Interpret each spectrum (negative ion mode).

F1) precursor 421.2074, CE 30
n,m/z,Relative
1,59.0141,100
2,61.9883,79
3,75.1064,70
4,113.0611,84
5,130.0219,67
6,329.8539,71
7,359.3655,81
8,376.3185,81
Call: Best ion formula, uncertain: C19H33O10-. Some main peaks are unassigned, so the spectrum may be mixed. The spectrum may be mixed. Retention 0.3 min.

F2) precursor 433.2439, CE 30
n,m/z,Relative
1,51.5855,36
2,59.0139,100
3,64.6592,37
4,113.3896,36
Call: Best ion formula, uncertain: C21H37O9-. A better scan would help confirm this. Some main peaks are unassigned, so the spectrum may be mixed. The spectrum may be mixed. Retention 0.3 min.

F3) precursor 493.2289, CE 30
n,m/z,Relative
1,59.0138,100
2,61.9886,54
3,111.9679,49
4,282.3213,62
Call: Ion formula C22H37O12-; adduct and structure open. This ion alone may not settle the call. Some main peaks are unassigned, so the spectrum may be mixed. The spectrum may be mixed. Retention 0.3 min.

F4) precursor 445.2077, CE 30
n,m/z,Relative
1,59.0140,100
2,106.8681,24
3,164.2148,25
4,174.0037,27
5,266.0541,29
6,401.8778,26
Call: Best ion formula, uncertain: C21H33O10-. A better scan would help confirm this. Some main peaks are unassigned, so the spectrum may be mixed. The spectrum may be mixed. Retention 0.3 min.

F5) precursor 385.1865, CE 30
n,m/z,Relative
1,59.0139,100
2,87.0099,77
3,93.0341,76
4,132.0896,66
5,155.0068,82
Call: Ion formula C19H29O8-; adduct and structure open. A better scan would help confirm this. The spectrum may be mixed. Retention 0.3 min.

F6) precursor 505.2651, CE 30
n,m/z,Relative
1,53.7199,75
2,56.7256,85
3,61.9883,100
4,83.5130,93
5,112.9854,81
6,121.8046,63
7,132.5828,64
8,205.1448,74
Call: Best ion formula, uncertain: C24H41O11-. This ion alone may not settle the call. Some main peaks are unassigned, so the spectrum may be mixed. The spectrum may be mixed. Retention 0.3 min.

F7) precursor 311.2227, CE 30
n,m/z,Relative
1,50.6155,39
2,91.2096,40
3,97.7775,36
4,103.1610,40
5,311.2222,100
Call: Best ion formula, uncertain: C18H31O4-. A better scan would help confirm this. The spectrum may be mixed. Retention 0.3 min.

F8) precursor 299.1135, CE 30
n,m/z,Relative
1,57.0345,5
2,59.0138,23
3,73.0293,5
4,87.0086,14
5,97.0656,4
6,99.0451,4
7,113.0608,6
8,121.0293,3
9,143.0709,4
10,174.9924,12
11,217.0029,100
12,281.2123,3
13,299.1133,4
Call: Best ion formula, uncertain: C14H19O7-. This ion alone may not settle the call. Some main peaks are unassigned, so the spectrum may be mixed. The spectrum may be mixed. Retention 0.3 min.

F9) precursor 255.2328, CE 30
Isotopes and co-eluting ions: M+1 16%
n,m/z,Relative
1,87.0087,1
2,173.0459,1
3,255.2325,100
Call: Best ion formula, uncertain: C16H31O2-. A better scan would help confirm this. Retention 0.3 min.

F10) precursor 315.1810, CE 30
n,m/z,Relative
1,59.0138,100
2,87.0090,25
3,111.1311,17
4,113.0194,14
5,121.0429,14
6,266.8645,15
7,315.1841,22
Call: Best ion formula, uncertain: C16H27O6-. Confidence 0.65. The spectrum may be mixed. Retention 0.3 min.
Assigned peaks: 59.0138 C2H3O2- | 87.0090 C3H3O3- | 315.1841 C16H27O6- (precursor)

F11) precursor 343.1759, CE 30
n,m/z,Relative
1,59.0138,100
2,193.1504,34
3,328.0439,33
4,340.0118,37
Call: Best ion formula, uncertain: C17H27O7-. Some main peaks are unassigned, so the spectrum may be mixed. The spectrum may be mixed. Retention 0.3 min.

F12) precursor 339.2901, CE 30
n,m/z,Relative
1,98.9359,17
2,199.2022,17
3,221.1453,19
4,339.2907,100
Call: Best ion formula, uncertain: C21H39O3-. A better scan would help confirm this. The spectrum may be mixed. Retention 0.3 min.

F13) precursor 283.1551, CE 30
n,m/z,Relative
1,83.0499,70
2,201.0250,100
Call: Ion formula C15H23O5-; adduct and structure open. A better scan would help confirm this. The spectrum may be mixed. Retention 0.3 min.

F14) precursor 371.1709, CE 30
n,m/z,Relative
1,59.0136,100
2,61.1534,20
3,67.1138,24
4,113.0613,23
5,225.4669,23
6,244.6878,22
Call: Ion formula C18H27O8-; adduct and structure open. A better scan would help confirm this. Confidence 0.97. The spectrum may be mixed. Retention 0.3 min.
Assigned peaks: 59.0136 C2H3O2- | 113.0613 C6H9O2-

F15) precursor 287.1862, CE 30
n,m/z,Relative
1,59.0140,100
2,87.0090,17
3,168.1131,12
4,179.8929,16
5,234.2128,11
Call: Ion C15H27O5-, likely [M-H]- of C15H28O5; structure open. Confidence 0.73. The spectrum may be mixed. Retention 0.3 min.
Assigned peaks: 59.0140 C2H3O2- | 87.0090 C3H3O3-

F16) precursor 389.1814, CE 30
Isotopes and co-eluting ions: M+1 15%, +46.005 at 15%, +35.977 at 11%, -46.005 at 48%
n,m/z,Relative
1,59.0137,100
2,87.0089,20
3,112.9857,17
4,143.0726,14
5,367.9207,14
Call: Best ion formula, uncertain: C18H29O9-. Confidence 0.79. Retention 0.3 min.
Assigned peaks: 59.0137 C2H3O2- | 87.0089 C3H3O3-

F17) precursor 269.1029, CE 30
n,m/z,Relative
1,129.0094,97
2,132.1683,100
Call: Best ion formula, uncertain: C13H17O6-. A better scan would help confirm this. The spectrum may be mixed. Retention 0.3 min.

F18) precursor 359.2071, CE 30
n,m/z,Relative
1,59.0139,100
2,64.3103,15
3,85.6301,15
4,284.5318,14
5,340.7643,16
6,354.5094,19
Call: Ion formula C18H31O7-; adduct and structure open. A better scan would help confirm this. Confidence 0.96. The spectrum may be mixed. Retention 0.3 min.
Assigned peaks: 59.0139 C2H3O2-

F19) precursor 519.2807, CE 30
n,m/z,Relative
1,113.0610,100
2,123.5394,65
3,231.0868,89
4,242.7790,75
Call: Best ion formula, uncertain: C25H43O11-. This ion alone may not settle the call. Confidence 0.55. The spectrum may be mixed. Retention 0.3 min.
Assigned peaks: 113.0610 C6H9O2- | 231.0868 C10H15O6-

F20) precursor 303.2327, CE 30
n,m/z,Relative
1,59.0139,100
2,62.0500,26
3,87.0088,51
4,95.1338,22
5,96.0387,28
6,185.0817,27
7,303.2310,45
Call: Best ion formula, uncertain: C20H31O2-. Some main peaks are unassigned, so the spectrum may be mixed. The spectrum may be mixed. Retention 0.3 min.

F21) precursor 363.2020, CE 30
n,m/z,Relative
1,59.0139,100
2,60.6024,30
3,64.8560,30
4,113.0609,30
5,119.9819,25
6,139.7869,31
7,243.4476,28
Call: Best ion formula, uncertain: C17H31O8-. Some main peaks are unassigned, so the spectrum may be mixed. The spectrum may be mixed. Retention 0.3 min.

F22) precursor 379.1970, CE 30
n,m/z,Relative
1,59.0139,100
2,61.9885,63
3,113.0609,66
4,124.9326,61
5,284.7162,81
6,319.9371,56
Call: Best ion formula, uncertain: C17H31O9-. A better scan would help confirm this. Some main peaks are unassigned, so the spectrum may be mixed. The spectrum may be mixed. Retention 0.3 min.

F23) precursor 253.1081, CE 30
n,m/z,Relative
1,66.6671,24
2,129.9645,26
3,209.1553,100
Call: Best ion formula, uncertain: C13H17O5-. This ion alone may not settle the call. The spectrum may be mixed. Retention 0.3 min.

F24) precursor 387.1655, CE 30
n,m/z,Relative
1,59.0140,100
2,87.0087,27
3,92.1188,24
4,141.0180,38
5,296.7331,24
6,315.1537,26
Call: Ion formula C18H27O9-; adduct and structure open. A better scan would help confirm this. Confidence 0.90. The spectrum may be mixed. Retention 0.3 min.
Assigned peaks: 59.0140 C2H3O2- | 87.0087 C3H3O3-

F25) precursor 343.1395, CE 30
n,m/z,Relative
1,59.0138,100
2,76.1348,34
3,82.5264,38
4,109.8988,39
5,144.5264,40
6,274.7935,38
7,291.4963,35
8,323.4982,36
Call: Best ion formula, uncertain: C16H23O8-. Some main peaks are unassigned, so the spectrum may be mixed. The spectrum may be mixed. Retention 0.3 min.

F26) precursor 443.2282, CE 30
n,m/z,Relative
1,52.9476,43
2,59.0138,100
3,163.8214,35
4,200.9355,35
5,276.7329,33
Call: Best ion formula, uncertain: C22H35O9-. This ion alone may not settle the call. Some main peaks are unassigned, so the spectrum may be mixed. The spectrum may be mixed. Retention 0.3 min.

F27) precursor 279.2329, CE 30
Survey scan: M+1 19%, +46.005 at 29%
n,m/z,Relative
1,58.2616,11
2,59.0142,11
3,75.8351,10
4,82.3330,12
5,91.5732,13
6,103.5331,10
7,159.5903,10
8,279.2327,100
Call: Ion formula C18H31O2-; adduct and structure open. A better scan would help confirm this. Retention 0.3 min.

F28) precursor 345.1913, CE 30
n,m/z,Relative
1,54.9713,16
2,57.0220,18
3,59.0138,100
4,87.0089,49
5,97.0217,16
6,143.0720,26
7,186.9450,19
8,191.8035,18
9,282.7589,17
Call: Best ion formula, uncertain: C17H29O7-. Confidence 0.65. The spectrum may be mixed. Retention 0.3 min.
Assigned peaks: 59.0138 C2H3O2- | 87.0089 C3H3O3- | 143.0720 C7H11O3-

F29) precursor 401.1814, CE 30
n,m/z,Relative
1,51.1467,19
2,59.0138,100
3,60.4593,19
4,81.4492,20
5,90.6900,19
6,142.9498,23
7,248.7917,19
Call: Ion formula C19H29O9-; adduct and structure open. A better scan would help confirm this. Some main peaks are unassigned, so the spectrum may be mixed. The spectrum may be mixed. Retention 0.3 min.

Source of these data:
Organism or sample type: Caenorhabditis elegans
Instrument: Thermo Orbitrap ID-X Tribrid
Time: day 1 adult
Genotype: osm-8(dr170) mutant
Method: negative mode lipidomics, C18
Medium: NGM plates with OP50, 51 mM NaCl
Material: whole worms (day 1 adults)
This injection: sample source: C.Elegans tissue
Data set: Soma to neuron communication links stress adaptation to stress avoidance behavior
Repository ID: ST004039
